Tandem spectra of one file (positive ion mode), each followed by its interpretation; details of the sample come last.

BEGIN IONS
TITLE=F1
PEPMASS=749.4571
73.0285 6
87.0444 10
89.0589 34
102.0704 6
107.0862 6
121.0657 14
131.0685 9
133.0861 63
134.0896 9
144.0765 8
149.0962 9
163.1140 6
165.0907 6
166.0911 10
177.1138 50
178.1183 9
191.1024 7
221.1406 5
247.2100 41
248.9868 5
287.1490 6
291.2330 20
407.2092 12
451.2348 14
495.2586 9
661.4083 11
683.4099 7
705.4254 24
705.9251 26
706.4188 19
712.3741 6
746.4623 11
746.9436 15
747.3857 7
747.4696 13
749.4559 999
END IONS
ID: Tentative composition C34H69O17+. This scan alone may not settle the call. RT 414 s.

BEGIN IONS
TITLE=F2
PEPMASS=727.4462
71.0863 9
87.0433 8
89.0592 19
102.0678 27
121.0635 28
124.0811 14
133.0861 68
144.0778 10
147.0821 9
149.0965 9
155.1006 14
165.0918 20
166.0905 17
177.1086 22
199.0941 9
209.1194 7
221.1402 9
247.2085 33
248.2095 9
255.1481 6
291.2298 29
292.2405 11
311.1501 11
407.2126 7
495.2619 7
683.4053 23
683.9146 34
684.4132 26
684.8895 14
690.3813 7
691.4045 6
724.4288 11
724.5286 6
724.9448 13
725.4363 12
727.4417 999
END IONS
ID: Tentative composition C35H67O15+. RT 414 s.

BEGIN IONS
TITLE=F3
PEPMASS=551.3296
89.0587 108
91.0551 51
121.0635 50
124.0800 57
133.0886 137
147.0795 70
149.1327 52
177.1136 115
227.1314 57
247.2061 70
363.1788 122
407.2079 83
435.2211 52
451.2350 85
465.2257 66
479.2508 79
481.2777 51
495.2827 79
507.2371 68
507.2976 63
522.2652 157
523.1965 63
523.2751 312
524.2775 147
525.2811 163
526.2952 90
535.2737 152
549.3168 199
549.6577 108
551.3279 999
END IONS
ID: Fragments with one fitting formula: 149.1327 C11H17+, 91.0551 C7H7+, 89.0587 C4H9O2+. Possible markers: 91.0551 (benzyl or tropylium), 89.0587 (polyethylene glycol unit). RT 413 s.

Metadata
Sample origin: Ceratotherium simum simum
Mass spectrometer: maXis
Preparation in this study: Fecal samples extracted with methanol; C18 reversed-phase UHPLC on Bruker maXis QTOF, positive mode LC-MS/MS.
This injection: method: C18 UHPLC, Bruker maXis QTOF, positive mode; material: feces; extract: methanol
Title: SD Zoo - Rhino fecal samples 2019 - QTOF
Tags: rhino, transition, fecal metabolome
